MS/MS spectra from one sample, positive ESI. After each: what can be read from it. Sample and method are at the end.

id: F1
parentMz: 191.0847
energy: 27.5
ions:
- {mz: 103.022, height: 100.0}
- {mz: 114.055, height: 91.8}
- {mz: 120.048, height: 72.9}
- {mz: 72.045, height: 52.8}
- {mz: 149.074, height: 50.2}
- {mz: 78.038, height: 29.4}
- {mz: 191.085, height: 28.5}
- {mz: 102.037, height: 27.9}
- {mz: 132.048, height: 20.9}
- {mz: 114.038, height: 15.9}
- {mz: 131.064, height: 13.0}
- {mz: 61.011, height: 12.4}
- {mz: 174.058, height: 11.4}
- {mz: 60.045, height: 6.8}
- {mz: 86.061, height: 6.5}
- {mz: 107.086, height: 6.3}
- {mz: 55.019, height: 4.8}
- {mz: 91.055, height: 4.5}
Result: C7H15N2O2S+; most likely C7H14N2O2S as [M+H]+. No structure assigned. Likely class: Carboxylic acids and derivatives. Confidence 0.88.
Fragment ions: 55.019 C3H3O+; 60.045 C2H6NO+; 61.011 C2H5S+; 72.045 C3H6NO+; 78.038 C2H8NS+; 86.061 C4H8NO+; 91.055 C7H7+; 102.037 C4H8NS+ (C3H7NO2 lost); 103.022 C4H7OS+ (C3H8N2O lost); 114.038 C5H8NS+ (C2H7NO2 lost); 114.055 C5H8NO2+ (C2H7NS lost); 120.048 C4H10NOS+ (C3H5NO lost); 131.064 C5H11N2S+ (C2H4O2 lost); 132.048 C5H10NOS+ (C2H5NO lost); 149.074 C5H13N2OS+ (C2H2O lost); 174.058 C7H12NO2S+ (NH3 lost); 191.085 precursor
Ranked candidates for C7H14N2O2S [M+H]+: 0.38 S-[2-(3-aminopropanoylamino)ethyl] ethanethioate, CC(=O)SCCNC(=O)CCN; 0.04 CC(=O)NCCC(=O)SCCN (in silico); 0.58 other

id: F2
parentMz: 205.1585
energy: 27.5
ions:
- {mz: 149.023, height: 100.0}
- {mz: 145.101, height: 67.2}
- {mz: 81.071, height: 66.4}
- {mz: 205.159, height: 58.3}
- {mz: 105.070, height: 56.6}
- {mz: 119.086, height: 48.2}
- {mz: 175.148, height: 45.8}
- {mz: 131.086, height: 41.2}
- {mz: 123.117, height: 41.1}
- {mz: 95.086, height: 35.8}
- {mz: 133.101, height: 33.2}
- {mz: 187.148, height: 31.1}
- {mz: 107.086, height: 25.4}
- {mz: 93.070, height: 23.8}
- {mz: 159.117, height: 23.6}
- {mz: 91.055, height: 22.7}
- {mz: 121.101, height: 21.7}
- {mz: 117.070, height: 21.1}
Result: Ion formula C14H21O+; adduct and structure open. Confidence 1.00.
Fragment ions: 81.071 C6H9+; 91.055 C7H7+; 93.070 C7H9+; 95.086 C7H11+; 105.070 C8H9+; 107.086 C8H11+ (C6H10O lost); 117.070 C9H9+ (C5H12O lost); 119.086 C9H11+ (C5H10O lost); 121.101 C9H13+ (C5H8O lost); 123.117 C9H15+ (C5H6O lost); 131.086 C10H11+ (C4H10O lost); 133.101 C10H13+ (C4H8O lost); 145.101 C11H13+ (C3H8O lost); 159.117 C12H15+ (C2H6O lost); 175.148 C13H19+ (CH2O lost); 187.148 C14H19+ (H2O lost); 205.159 precursor

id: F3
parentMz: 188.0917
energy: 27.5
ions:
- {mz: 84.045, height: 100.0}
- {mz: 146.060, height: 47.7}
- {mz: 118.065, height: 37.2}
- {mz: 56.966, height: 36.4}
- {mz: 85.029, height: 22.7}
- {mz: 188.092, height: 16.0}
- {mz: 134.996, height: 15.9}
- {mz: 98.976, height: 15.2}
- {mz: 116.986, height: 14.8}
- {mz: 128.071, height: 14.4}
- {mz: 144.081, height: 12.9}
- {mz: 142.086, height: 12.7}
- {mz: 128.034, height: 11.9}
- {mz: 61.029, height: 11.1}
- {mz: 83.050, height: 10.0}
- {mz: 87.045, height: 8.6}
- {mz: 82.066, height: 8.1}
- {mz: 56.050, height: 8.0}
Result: Ion formula C8H14NO4+; adduct and structure open.

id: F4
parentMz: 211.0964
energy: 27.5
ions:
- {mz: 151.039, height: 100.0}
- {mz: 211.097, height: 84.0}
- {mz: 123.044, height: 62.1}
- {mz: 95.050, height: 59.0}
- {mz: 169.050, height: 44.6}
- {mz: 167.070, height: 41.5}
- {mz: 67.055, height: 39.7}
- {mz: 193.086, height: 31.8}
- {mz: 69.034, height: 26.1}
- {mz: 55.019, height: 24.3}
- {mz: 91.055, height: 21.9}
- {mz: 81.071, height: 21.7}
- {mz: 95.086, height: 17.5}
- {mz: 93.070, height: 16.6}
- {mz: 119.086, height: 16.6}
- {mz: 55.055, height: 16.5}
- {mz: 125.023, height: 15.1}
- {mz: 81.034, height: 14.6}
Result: C11H15O4+; most likely C11H14O4 as [M+H]+. No structure assigned. Confidence 0.76.
Fragment ions: 55.019 C3H3O+; 55.055 C4H7+; 67.055 C5H7+; 69.034 C4H5O+; 81.034 C5H5O+; 81.071 C6H9+; 91.055 C7H7+; 93.070 C7H9+; 95.050 C6H7O+; 95.086 C7H11+; 119.086 C9H11+ (C2H4O4 lost); 123.044 C7H7O2+ (C4H8O2 lost); 125.023 C6H5O3+ (C5H10O lost); 151.039 C8H7O3+ (C3H8O lost); 167.070 C9H11O3+ (C2H4O lost); 169.050 C8H9O4+ (C3H6 lost); 193.086 C11H13O3+ (H2O lost); 211.097 precursor

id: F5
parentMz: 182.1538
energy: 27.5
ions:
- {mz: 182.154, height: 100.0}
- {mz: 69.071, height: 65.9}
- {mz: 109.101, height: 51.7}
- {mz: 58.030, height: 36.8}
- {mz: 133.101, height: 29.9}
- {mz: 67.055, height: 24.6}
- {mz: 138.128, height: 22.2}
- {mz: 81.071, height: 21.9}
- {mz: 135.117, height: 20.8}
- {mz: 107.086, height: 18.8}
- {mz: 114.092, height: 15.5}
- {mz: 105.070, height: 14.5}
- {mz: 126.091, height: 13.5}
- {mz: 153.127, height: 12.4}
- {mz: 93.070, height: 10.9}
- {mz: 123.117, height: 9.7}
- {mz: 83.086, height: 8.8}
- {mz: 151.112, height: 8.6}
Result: C11H20NO+; most likely C11H19NO as [M+H]+. No structure assigned. Confidence 0.84.
Fragment ions: 58.030 C2H4NO+; 67.055 C5H7+; 69.071 C5H9+; 81.071 C6H9+; 83.086 C6H11+ (C5H9NO lost); 93.070 C7H9+ (C4H11NO lost); 105.070 C8H9+ (C3H11NO lost); 107.086 C8H11+ (C3H9NO lost); 109.101 C8H13+ (C3H7NO lost); 114.092 C6H12NO+ (C5H8 lost); 123.117 C9H15+ (C2H5NO lost); 126.091 C7H12NO+ (C4H8 lost); 133.101 C10H13+ (CH7NO lost); 135.117 C10H15+ (CH5NO lost); 138.128 C9H16N+ (C2H4O lost); 151.112 C10H15O+ (CH5N lost); 153.127 C10H17O+ (CH3N lost); 182.154 precursor

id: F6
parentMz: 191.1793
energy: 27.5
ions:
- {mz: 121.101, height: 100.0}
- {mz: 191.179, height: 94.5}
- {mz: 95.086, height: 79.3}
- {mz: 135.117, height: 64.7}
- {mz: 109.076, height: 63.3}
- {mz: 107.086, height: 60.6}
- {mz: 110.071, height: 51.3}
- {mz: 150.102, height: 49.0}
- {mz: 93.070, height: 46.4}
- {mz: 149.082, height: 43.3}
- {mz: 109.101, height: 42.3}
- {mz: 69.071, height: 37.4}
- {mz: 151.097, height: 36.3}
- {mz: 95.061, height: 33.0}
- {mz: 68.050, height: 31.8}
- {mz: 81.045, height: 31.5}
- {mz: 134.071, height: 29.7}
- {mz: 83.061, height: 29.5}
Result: Neutral losses: C4H8 to 135.117. Low-mass fragments fit 135.117 C10H15+, 121.101 C9H13+, 109.101 C8H13+, 107.086 C8H11+, 95.086 C7H11+.

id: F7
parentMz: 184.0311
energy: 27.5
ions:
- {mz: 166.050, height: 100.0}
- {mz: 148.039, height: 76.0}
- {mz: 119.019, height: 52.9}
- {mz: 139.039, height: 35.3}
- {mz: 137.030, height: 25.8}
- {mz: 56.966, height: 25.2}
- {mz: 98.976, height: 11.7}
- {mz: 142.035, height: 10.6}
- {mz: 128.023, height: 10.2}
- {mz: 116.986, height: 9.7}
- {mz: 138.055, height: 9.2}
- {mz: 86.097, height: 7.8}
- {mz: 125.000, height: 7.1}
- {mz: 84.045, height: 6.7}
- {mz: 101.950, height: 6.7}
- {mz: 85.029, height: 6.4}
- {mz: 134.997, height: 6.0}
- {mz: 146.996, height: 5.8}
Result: Low-mass fragments fit 138.055 C7H8NO2+.

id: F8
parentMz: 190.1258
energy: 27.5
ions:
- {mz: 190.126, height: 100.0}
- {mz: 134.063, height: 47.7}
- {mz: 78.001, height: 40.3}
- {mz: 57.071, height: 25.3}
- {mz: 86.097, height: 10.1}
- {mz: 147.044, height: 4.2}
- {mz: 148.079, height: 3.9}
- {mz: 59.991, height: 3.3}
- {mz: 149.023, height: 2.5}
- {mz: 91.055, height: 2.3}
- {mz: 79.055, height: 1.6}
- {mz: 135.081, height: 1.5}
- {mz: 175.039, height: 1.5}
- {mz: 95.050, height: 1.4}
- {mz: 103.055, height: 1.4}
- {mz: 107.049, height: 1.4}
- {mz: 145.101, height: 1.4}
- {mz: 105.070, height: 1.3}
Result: C9H20NOS+; most likely C9H19NOS as [M+H]+. No structure assigned. Confidence 0.85.
Fragment ions: 57.071 C4H9+; 59.991 CH2NS+; 78.001 CH4NOS+; 86.097 C5H12N+; 91.055 C7H7+ (C2H13NOS lost); 134.063 C5H12NOS+ (C4H8 lost); 148.079 C6H14NOS+ (C3H6 lost); 190.126 precursor

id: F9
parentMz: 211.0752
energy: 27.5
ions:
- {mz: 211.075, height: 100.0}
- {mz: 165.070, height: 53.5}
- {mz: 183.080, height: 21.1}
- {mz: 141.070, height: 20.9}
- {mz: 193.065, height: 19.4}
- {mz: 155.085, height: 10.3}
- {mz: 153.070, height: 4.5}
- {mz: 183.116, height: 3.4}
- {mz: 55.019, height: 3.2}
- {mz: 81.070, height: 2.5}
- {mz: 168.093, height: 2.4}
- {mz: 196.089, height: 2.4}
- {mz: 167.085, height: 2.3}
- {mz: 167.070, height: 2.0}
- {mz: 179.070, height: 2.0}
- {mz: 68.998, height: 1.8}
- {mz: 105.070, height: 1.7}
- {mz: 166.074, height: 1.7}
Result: C14H11O2+; most likely C14H10O2 as [M+H]+. No structure assigned. Confidence 0.82.
Fragment ions: 55.019 C3H3O+; 141.070 C11H9+ (C3H2O2 lost); 153.070 C12H9+ (C2H2O2 lost); 155.085 C12H11+ (C2O2 lost); 165.070 C13H9+ (CH2O2 lost); 167.085 C13H11+ (CO2 lost); 183.080 C13H11O+ (CO lost); 193.065 C14H9O+ (H2O lost); 211.075 precursor

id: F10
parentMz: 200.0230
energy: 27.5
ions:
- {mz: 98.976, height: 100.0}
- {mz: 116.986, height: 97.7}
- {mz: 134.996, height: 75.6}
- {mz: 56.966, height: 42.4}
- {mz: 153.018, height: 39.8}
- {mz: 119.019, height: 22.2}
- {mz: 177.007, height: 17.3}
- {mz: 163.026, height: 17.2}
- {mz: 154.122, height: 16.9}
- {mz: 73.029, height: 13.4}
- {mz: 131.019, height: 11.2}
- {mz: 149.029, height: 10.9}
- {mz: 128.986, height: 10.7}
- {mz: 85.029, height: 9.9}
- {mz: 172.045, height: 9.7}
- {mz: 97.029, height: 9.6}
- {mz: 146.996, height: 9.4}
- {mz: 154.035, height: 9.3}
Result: Reads as calcium adduct ion (CaC6H10NO4+). Confidence 0.69.

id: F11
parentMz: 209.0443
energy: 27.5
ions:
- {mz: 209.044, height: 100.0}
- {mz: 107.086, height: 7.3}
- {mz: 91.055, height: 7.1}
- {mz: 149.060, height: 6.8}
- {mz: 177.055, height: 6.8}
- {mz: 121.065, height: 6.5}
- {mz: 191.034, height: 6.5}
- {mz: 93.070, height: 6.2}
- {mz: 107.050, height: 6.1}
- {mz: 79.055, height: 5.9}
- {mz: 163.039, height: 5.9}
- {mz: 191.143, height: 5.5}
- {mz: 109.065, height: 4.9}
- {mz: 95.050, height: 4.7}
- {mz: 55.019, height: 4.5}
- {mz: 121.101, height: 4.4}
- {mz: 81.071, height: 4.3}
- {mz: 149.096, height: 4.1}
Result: C10H9O5+; most likely C10H8O5 as [M+H]+. No structure assigned. Confidence 0.84.
Fragment ions: 55.019 C3H3O+; 79.055 C6H7+; 91.055 C7H7+; 93.070 C7H9+; 95.050 C6H7O+; 107.050 C7H7O+; 109.065 C7H9O+ (C3O4 lost); 121.065 C8H9O+ (C2O4 lost); 163.039 C9H7O3+ (CH2O2 lost); 191.034 C10H7O4+ (H2O lost); 209.044 precursor
Ranked candidates for C10H8O5 [M+H]+: 0.18 5,6-dihydroxy-4-methyl-1H-cyclohepta[c]furan-3,7-dione, Cc1c(O)c(O)c(=O)cc2c1C(=O)OC2; 0.82 other

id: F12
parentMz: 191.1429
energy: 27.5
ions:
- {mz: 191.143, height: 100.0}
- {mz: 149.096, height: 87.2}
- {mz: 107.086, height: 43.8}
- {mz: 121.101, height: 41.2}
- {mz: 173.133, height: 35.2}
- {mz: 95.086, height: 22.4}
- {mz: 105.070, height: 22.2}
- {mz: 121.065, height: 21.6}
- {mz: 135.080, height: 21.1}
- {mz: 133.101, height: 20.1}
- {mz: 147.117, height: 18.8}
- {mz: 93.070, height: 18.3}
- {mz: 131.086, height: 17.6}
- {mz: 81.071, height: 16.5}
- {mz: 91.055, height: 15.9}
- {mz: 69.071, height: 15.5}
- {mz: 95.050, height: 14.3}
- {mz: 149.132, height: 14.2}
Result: C13H19O+; most likely C13H18O as [M+H]+. No structure assigned. Confidence 0.74.
Fragment ions: 69.071 C5H9+; 81.071 C6H9+; 91.055 C7H7+; 93.070 C7H9+ (C6H10O lost); 95.050 C6H7O+ (C7H12 lost); 95.086 C7H11+ (C6H8O lost); 105.070 C8H9+ (C5H10O lost); 107.086 C8H11+ (C5H8O lost); 121.065 C8H9O+ (C5H10 lost); 121.101 C9H13+ (C4H6O lost); 131.086 C10H11+ (C3H8O lost); 133.101 C10H13+ (C3H6O lost); 135.080 C9H11O+ (C4H8 lost); 147.117 C11H15+ (C2H4O lost); 149.096 C10H13O+ (C3H6 lost); 149.132 C11H17+ (C2H2O lost); 173.133 C13H17+ (H2O lost); 191.143 precursor
Ranked candidates for C13H18O [M+H]+: 0.17 Damascenone, CC=CC(=O)C1=C(C)C=CCC1(C)C; 0.14 4-[(E)-but-2-enylidene]-3,5,5-trimethylcyclohex-2-en-1-one, CC=CC=C1C(C)=CC(=O)CC1(C)C; 0.05 4,8,8a-trimethyl-1,4a,5,6-tetrahydronaphthalen-2-one, CC1=CC(=O)CC2(C)C(C)=CCCC12; 0.64 other

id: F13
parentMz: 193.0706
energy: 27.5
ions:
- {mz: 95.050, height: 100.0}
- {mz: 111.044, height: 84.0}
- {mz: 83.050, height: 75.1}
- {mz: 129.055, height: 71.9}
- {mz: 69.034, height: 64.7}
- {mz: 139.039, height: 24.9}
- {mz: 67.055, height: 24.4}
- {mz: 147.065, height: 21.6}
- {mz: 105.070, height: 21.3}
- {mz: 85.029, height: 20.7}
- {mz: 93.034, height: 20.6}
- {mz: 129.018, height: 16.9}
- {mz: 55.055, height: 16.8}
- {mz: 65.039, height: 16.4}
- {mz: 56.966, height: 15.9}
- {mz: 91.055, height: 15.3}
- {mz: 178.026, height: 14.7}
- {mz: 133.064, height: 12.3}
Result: [M+H]+ of C7H12O6, probably Quinic acid, O=C(O)C1(O)CC(O)C(O)C(O)C1. Confidence 0.72.
Fragment ions: 55.055 C4H7+; 65.039 C5H5+; 67.055 C5H7+; 69.034 C4H5O+; 83.050 C5H7O+; 85.029 C4H5O2+; 93.034 C6H5O+; 95.050 C6H7O+ (CH6O5 lost); 111.044 C6H7O2+ (CH6O4 lost); 129.018 C5H5O4+ (C2H8O2 lost); 129.055 C6H9O3+ (CH2O2 + H2O lost); 139.039 C7H7O3+ (3 H2O lost); 147.065 C6H11O4+ (CH2O2 lost)
Ranked candidates for C7H12O6 [M+H]+: 0.72 Quinic acid, O=C(O)C1(O)CC(O)C(O)C(O)C1; 0.28 other

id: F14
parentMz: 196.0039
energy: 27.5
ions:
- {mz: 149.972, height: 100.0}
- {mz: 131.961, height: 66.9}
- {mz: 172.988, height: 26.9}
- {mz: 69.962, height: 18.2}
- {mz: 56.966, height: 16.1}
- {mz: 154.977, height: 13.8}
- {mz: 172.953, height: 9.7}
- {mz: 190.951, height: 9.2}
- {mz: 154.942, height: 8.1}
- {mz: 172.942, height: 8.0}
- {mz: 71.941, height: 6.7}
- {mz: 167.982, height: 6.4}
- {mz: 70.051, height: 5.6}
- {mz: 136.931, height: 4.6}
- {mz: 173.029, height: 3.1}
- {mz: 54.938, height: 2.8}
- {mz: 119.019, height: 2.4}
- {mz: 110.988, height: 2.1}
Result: Likely inorganic or metal-containing ion. Confidence 0.80.

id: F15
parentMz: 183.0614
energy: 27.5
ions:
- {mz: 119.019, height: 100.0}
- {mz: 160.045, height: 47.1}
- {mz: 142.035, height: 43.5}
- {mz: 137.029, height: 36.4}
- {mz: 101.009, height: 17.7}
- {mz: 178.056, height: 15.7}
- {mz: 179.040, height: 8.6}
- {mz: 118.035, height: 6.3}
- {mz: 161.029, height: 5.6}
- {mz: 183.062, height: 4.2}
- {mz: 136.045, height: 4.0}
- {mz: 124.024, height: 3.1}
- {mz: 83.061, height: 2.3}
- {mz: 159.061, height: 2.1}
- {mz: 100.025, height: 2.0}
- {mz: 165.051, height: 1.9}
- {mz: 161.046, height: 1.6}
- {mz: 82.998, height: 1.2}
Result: Reads as magnesium adduct ion (MgC6H11N2O3+). Confidence 0.91.

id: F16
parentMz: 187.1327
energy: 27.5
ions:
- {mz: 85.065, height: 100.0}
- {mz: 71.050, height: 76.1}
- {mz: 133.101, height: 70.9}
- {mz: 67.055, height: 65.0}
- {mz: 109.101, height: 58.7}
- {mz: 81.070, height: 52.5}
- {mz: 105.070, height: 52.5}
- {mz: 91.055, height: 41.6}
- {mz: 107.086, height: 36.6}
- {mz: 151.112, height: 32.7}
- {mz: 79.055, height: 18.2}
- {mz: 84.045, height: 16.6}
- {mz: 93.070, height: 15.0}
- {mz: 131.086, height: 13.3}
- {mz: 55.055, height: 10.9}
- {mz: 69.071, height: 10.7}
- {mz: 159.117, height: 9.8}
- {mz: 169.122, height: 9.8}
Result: C10H19O3+; most likely C10H18O3 as [M+H]+. No structure assigned. Confidence 0.82.
Fragment ions: 55.055 C4H7+; 67.055 C5H7+; 69.071 C5H9+; 71.050 C4H7O+; 79.055 C6H7+; 81.070 C6H9+; 85.065 C5H9O+; 91.055 C7H7+ (C3H12O3 lost); 93.070 C7H9+ (C3H10O3 lost); 105.070 C8H9+ (C2H10O3 lost); 107.086 C8H11+ (C2H8O3 lost); 109.101 C8H13+ (C2H6O3 lost); 133.101 C10H13+ (3 H2O lost); 151.112 C10H15O+ (2 H2O lost); 169.122 C10H17O2+ (H2O lost)

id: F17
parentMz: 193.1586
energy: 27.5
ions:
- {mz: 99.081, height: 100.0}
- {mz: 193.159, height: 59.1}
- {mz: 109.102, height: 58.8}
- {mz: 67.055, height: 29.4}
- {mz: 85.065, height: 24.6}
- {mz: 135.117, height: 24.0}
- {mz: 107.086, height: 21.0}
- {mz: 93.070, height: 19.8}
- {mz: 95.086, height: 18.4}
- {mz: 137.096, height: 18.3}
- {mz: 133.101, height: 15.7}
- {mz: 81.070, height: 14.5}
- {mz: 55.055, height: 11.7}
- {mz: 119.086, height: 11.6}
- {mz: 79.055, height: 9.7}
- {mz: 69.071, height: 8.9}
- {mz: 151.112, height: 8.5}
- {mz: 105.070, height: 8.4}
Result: C13H21O+; most likely C13H20O as [M+H]+. No structure assigned. Confidence 0.76.
Fragment ions: 55.055 C4H7+; 67.055 C5H7+; 69.071 C5H9+; 79.055 C6H7+; 81.070 C6H9+; 85.065 C5H9O+; 93.070 C7H9+; 95.086 C7H11+ (C6H10O lost); 99.081 C6H11O+ (C7H10 lost); 105.070 C8H9+ (C5H12O lost); 107.086 C8H11+ (C5H10O lost); 109.102 C8H13+ (C5H8O lost); 119.086 C9H11+ (C4H10O lost); 133.101 C10H13+ (C3H8O lost); 135.117 C10H15+ (C3H6O lost); 137.096 C9H13O+ (C4H8 lost); 151.112 C10H15O+ (C3H6 lost); 193.159 precursor
Ranked candidates for C13H20O [M+H]+: 0.13 Ionone, CC(=O)C=CC1C(C)=CCCC1(C)C; 0.13 pseudoionone, CC(=O)C=CC=C(C)CCC=C(C)C; 0.03 Edulan II, CC1CC=C2C(C)(C)CC=CC2(C)O1; 0.71 other

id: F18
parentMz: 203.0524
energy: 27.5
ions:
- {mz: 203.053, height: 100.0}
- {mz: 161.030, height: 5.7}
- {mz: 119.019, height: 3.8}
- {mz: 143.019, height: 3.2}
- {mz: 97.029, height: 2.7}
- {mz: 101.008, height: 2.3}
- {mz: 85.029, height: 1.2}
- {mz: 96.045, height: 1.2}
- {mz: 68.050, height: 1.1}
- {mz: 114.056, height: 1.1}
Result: Best ion formula, uncertain: C6H12NaO6+.

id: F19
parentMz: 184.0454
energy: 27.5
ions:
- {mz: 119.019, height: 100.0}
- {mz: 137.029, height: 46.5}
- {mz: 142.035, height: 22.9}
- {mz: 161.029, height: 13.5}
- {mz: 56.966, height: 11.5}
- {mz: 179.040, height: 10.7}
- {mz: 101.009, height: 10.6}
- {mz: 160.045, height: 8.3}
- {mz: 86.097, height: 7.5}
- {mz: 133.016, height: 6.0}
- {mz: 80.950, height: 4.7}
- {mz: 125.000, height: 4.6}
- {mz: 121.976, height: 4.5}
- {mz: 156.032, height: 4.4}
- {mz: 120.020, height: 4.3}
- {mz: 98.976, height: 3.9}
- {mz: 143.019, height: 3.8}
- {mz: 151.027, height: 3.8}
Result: Reads as magnesium adduct ion (MgC6H10NO4+). Confidence 0.63.

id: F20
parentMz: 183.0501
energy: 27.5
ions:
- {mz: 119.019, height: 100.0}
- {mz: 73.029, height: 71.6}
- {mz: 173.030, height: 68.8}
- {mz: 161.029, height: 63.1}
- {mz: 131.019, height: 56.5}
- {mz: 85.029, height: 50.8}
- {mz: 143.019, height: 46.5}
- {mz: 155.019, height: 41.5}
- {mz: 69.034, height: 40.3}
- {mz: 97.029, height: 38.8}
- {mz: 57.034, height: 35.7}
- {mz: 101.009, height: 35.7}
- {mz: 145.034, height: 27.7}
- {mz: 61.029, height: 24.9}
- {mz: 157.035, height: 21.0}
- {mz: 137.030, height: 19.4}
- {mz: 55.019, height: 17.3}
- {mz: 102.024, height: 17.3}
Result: Neutral losses: C2H4 to 155.019.

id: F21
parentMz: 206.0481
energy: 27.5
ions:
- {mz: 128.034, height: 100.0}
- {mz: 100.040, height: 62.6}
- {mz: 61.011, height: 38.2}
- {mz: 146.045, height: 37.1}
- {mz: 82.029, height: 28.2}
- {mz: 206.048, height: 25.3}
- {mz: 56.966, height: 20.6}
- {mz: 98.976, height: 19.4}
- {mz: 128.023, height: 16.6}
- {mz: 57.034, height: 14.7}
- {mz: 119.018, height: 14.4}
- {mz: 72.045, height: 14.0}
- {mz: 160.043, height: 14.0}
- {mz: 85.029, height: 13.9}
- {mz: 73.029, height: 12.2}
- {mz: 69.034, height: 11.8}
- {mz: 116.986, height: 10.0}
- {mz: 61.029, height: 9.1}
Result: Best ion formula, uncertain: C7H12NO4S+. Confidence 0.88.
Fragment ions: 57.034 C3H5O+; 61.011 C2H5S+; 61.029 C2H5O2+; 69.034 C4H5O+; 72.045 C3H6NO+; 73.029 C3H5O2+; 82.029 C4H4NO+; 85.029 C4H5O2+; 100.040 C4H6NO2+; 128.034 C5H6NO3+ (C2H6OS lost); 146.045 C5H8NO4+ (C2H4S lost); 160.043 C6H10NO2S+ (CH2O2 lost); 206.048 precursor

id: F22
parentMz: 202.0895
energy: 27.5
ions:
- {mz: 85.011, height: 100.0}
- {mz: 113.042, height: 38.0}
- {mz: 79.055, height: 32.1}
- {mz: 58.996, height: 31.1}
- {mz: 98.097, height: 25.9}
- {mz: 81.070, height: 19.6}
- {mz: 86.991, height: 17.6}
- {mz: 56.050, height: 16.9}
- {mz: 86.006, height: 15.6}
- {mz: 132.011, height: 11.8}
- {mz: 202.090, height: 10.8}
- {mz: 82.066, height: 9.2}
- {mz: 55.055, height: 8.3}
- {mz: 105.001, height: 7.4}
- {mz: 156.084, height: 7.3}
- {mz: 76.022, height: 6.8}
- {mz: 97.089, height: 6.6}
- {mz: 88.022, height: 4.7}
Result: C9H16NO2S+; most likely C9H15NO2S as [M+H]+. No structure assigned. Likely class: Carboxylic acids and derivatives. Confidence 0.73.
Fragment ions: 55.055 C4H7+; 56.050 C3H6N+; 58.996 C2H3S+; 76.022 C2H6NS+; 79.055 C6H7+; 81.070 C6H9+; 82.066 C5H8N+; 85.011 C4H5S+; 86.006 C3H4NS+; 86.991 C3H3OS+; 88.022 C3H6NS+; 98.097 C6H12N+; 105.001 C3H5O2S+ (C6H11N lost); 113.042 C6H9S+ (C3H7NO2 lost); 132.011 C4H6NO2S+ (C5H10 lost); 156.084 C8H14NS+ (CH2O2 lost); 202.090 precursor
Ranked candidates for C9H15NO2S [M+H]+: 0.14 C=CCCCC1NC(C(=O)O)CS1 (in silico); 0.86 other

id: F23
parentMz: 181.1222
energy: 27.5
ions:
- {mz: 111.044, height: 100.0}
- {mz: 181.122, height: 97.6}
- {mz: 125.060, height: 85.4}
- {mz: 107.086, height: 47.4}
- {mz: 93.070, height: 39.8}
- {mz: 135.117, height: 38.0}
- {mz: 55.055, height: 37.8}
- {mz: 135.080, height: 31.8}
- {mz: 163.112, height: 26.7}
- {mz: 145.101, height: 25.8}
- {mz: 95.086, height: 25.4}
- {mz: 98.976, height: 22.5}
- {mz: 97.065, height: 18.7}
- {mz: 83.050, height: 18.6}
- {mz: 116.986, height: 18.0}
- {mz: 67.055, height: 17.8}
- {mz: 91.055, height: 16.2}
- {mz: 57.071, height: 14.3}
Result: C11H17O2+; most likely C11H16O2 as [M+H]+. No structure assigned. Confidence 0.83.
Fragment ions: 55.055 C4H7+; 57.071 C4H9+; 67.055 C5H7+; 83.050 C5H7O+ (C6H10O lost); 91.055 C7H7+ (C4H10O2 lost); 93.070 C7H9+ (C4H8O2 lost); 95.086 C7H11+ (C4H6O2 lost); 97.065 C6H9O+ (C5H8O lost); 107.086 C8H11+ (C3H6O2 lost); 111.044 C6H7O2+ (C5H10 lost); 125.060 C7H9O2+ (C4H8 lost); 135.080 C9H11O+ (C2H6O lost); 135.117 C10H15+ (CH2O2 lost); 145.101 C11H13+ (2 H2O lost); 163.112 C11H15O+ (H2O lost); 181.122 precursor

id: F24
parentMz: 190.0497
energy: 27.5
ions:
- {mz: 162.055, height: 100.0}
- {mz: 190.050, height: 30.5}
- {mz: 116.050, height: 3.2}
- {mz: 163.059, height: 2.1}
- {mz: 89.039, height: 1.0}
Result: Tentatively Kynurenic acid, O=C(O)c1cc(=O)c2ccccc2[nH]1 (C10H7NO3, [M+H]+). Confidence 0.65.
Fragment ions: 162.055 C9H8NO2+ (CO lost); 190.050 precursor
Ranked candidates for C10H7NO3 [M+H]+: 0.65 Kynurenic acid, O=C(O)c1cc(=O)c2ccccc2[nH]1; 0.05 8-hydroxy-2-quinolinecarboxylic acid, O=C(O)c1ccc2cccc(O)c2n1; 0.30 other

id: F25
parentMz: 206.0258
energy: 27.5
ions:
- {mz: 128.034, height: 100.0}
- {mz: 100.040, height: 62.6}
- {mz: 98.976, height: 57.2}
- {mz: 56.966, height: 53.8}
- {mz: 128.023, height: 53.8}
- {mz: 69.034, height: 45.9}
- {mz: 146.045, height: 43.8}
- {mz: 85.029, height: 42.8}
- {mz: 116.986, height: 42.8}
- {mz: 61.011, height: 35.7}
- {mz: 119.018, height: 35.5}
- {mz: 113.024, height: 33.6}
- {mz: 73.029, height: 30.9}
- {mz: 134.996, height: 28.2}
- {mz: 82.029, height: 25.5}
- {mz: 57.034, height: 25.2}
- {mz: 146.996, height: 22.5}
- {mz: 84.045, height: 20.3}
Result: Unassigned.

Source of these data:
Study organism: Morella rubra
Instrument: Q Exactive
Data set: Reference metabolome of Morella rubra, several tissues, redundant spectra removed
